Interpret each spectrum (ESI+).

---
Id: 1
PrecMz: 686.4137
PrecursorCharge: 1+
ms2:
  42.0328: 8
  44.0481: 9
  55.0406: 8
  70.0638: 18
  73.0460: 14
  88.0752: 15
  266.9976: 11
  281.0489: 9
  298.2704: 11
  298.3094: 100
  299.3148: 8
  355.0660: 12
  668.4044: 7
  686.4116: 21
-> Fragments with one fitting formula: 88.0752 C4H10NO+, 70.0638 C4H8N+, 42.0328 C2H4N+. Commonly read as 70.0638 (proline immonium), though other structures fit. No formula scored well. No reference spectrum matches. It comes off at 3.4 min.

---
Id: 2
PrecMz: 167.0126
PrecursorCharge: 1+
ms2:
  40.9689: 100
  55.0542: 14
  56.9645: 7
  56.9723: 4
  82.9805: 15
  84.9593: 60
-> Likely inorganic or metal-containing ion. Estimated probability 0.80. It comes off at 3.1 min.

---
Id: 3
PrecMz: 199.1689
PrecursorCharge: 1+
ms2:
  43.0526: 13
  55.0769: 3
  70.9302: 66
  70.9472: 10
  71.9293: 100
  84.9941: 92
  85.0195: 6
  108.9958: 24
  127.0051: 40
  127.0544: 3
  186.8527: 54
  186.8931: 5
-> Ion formula C12H23O2+; adduct and structure open. A better scan would help confirm this. Much of the strong signal is not assigned to this ion. It comes off at 2.5 min.

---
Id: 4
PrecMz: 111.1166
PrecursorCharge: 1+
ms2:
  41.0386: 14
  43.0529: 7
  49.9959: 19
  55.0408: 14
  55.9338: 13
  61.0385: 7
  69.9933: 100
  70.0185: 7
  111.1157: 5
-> Ion formula C8H15+; adduct and structure open. A better scan would help confirm this. Much of the strong signal is not assigned to this ion. It comes off at 2.5 min.

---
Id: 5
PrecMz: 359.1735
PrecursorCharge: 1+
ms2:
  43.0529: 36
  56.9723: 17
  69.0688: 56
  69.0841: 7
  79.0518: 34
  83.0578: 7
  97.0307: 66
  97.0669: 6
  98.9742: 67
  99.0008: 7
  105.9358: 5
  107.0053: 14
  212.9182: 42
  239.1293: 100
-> Fragments with one fitting formula: 69.0688 C5H9+, 43.0529 C3H7+. No formula scored well. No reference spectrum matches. It comes off at 2.8 min.

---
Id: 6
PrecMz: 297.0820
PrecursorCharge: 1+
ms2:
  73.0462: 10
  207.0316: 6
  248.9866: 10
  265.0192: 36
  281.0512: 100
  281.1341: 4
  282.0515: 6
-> Likely siloxane background ion. Estimated probability 0.95. It comes off at 2.6 min.

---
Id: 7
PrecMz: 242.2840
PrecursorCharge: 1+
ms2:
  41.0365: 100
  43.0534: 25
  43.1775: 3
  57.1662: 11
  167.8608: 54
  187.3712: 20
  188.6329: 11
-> Ion formula C16H36N+; adduct and structure open. Much of the strong signal is not assigned to this ion. It comes off at 2.5 min.

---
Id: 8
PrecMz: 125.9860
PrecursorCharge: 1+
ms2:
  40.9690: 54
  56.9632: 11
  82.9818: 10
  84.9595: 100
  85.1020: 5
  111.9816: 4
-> Likely inorganic or metal-containing ion. Estimated probability 0.80. It comes off at 2.5 min.

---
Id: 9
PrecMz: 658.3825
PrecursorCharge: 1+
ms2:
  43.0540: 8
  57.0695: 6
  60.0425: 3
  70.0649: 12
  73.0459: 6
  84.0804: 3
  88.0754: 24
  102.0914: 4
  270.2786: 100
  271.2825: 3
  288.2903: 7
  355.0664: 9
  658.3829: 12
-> Fragments with one fitting formula: 88.0754 C4H10NO+, 70.0649 C4H8N+, 57.0695 C4H9+, 43.0540 C3H7+. No formula scored well. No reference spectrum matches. It comes off at 3.0 min.

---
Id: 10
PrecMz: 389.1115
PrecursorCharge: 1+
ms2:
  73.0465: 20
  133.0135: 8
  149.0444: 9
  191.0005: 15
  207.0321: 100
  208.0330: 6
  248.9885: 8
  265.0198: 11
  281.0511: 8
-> Likely siloxane background ion. Estimated probability 0.95. It comes off at 3.5 min.

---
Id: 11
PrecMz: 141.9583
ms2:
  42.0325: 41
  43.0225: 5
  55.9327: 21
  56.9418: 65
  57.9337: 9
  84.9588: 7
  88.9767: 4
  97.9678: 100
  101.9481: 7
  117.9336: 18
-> Likely inorganic or metal-containing ion. Estimated probability 0.80. It comes off at 2.6 min.

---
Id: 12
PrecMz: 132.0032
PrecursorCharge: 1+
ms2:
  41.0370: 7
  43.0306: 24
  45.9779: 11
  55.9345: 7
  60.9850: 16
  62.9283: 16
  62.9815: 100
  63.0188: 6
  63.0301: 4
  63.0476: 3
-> Likely inorganic or metal-containing ion. Estimated probability 0.80. It comes off at 2.5 min.

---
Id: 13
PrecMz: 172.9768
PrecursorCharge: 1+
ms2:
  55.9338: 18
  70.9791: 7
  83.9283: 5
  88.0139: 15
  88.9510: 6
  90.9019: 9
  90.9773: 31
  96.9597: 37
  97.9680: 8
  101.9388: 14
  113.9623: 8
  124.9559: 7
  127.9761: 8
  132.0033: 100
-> Likely inorganic or metal-containing ion. A better scan would help confirm this. Estimated probability 0.78. It comes off at 3.0 min.

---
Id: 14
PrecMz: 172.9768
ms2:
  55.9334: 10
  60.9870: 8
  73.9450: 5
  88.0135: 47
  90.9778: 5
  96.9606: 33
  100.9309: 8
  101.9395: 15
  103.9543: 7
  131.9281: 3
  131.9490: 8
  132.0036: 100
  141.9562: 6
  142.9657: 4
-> Likely inorganic or metal-containing ion. A better scan would help confirm this. Estimated probability 0.78. It comes off at 2.6 min.

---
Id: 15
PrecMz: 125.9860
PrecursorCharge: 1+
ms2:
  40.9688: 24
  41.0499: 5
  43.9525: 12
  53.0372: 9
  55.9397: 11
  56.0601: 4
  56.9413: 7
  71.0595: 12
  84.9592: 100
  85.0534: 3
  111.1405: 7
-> Likely inorganic or metal-containing ion. Estimated probability 0.80. It comes off at 3.2 min.

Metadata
Run type: blank
Data set: Thapsia Chemical Defense
Repository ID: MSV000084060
